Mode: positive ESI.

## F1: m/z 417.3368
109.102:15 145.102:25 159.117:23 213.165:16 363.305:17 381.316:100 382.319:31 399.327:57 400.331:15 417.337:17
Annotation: Likely formula C27H48O5 ([M+H-2H2O]+, ion C27H45O3+). Class: Steroids and steroid derivatives. Eluted at 4.0 min.
Possible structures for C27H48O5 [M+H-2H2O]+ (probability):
  CC(CO)CC(O)CC(C)C1CCC2C3C(O)CC4CC(O)CCC4(C)C3CC(O)C12C: 6%
  Latimerol, CC(CCCC(CO)CO)C1CCC2C3C(O)CC4CC(O)CCC4(C)C3CC(O)C12C: 5%
  5beta-Bufol, CC(CCCC(C)(O)CO)C1CCC2C3C(O)CC4CC(O)CCC4(C)C3CC(O)C12C: 4%
  something else: 85%
Peaks:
  109.102: C8H13+
  145.102: C11H13+
  159.117: C12H15+
  363.305: C27H39+ (3 H2O lost)
  381.316: C27H41O+ (2 H2O lost)
  399.327: C27H43O2+ (H2O lost)
  417.337: precursor

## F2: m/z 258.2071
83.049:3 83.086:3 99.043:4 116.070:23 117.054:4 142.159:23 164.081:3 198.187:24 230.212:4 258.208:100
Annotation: Ion formula C14H28NO3+; adduct and structure open. Eluted at 3.7 min.
Peaks:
  83.049: C5H7O+
  83.086: C6H11+
  116.070: C5H10NO2+
  117.054: C5H9O3+
  142.159: C9H20N+
  230.212: C13H28NO2+ (CO lost)
  258.208: precursor

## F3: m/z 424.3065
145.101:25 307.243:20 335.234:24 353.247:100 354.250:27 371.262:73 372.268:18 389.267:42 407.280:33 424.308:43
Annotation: Ion formula C24H42NO5+; adduct and structure open. Eluted at 3.7 min.

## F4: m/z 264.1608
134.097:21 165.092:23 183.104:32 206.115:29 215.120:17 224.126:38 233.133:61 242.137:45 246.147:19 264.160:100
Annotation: By mass alone: 134.097 C9H12N+. No confident formula. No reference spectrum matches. Eluted at 3.8 min.

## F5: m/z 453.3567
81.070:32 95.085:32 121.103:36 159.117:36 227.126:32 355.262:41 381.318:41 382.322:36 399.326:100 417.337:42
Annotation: Best ion formula, uncertain: C27H49O5+. This scan alone may not settle the call. Eluted at 4.0 min.
Peaks:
  81.070: C6H9+
  95.085: C7H11+
  159.117: C12H15+
  355.262: C24H35O2+ (C3H14O3 lost)
  382.322: C27H42O+•
  399.326: C27H43O2+ (3 H2O lost)
  417.337: C27H45O3+ (2 H2O lost)

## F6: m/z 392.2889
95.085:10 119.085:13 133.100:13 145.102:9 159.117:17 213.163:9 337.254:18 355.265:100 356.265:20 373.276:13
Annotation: Ion formula C24H39O4+; adduct and structure open. The selected precursor is its M+1 isotope peak. Eluted at 4.0 min.

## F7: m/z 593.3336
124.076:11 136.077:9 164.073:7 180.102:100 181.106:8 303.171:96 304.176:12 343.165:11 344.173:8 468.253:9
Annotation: [M+H]+ of C33H44N4O6; best candidate, uncertain: Urobilinogen, CCC1=C(C)C(Cc2[nH]c(Cc3[nH]c(CC4NC(=O)C(C)=C4CC)c(C)c3CCC(=O)O)c(CCC(=O)O)c2C)NC1=O. Class: Tetrapyrroles and derivatives. Eluted at 4.1 min.
Possible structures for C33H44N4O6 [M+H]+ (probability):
  Urobilinogen, CCC1=C(C)C(Cc2[nH]c(Cc3[nH]c(CC4NC(=O)C(C)=C4CC)c(C)c3CCC(=O)O)c(CCC(=O)O)c2C)NC1=O: 68%
  CCC1=C(C)C(Cc2[nH]c(Cc3[nH]c(CC4NC(=O)C(CC)=C4C)c(C)c3CCC(=O)O)c(CCC(=O)O)c2C)NC1=O: 6%
  something else: 26%
Peaks:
  124.076: C7H10NO+
  136.077: C8H10NO+
  180.102: C10H14NO2+
  303.171: C17H23N2O3+
  343.165: C19H23N2O4+
  468.253: C31H34NO3+

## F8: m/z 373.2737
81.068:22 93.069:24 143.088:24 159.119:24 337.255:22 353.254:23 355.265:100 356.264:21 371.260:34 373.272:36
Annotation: Ion formula C24H37O3+; adduct and structure open. Eluted at 3.7 min.

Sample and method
Source: Homo sapiens
Acquired on: maXis
Study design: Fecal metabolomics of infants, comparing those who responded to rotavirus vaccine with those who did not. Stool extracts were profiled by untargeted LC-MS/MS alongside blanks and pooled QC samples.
Sample metadata: material: stool; extract: 90% ethanol; cesarean delivery: No; treatment: antibiotic use: <6 months; clinical group: rotavirus vaccine non-responder
Study: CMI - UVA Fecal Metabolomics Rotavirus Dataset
